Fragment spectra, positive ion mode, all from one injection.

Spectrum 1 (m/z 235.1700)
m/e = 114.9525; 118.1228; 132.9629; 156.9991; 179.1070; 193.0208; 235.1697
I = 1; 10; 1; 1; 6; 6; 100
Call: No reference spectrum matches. Formula: undetermined. Neutral losses: C4H8 to 179.1070. It comes off at 5112 s.

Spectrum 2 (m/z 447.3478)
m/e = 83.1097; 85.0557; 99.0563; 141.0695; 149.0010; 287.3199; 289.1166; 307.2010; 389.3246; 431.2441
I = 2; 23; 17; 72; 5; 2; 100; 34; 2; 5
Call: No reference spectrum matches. Formula: undetermined. By mass alone: 141.0695 C11H9+, 99.0563 C4H7N2O+. It comes off at 5045 s.

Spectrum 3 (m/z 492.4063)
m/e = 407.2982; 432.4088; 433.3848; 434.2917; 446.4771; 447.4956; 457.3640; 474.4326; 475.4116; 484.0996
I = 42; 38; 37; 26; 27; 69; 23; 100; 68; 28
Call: Tentative composition C30H54NO4+. Some main peaks are unassigned, so the spectrum may be mixed. It comes off at 5121 s.

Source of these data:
Sample origin: Homo sapiens
Acquired on: LTQ Orbitrap Velos
Sample: method: lipidomics LC-MS/MS, positive mode, HSS T3, LTQ Orbitrap Velos; time: 48 h; material: primary lung fibroblasts; treatment: icMERS-CoV infection
Data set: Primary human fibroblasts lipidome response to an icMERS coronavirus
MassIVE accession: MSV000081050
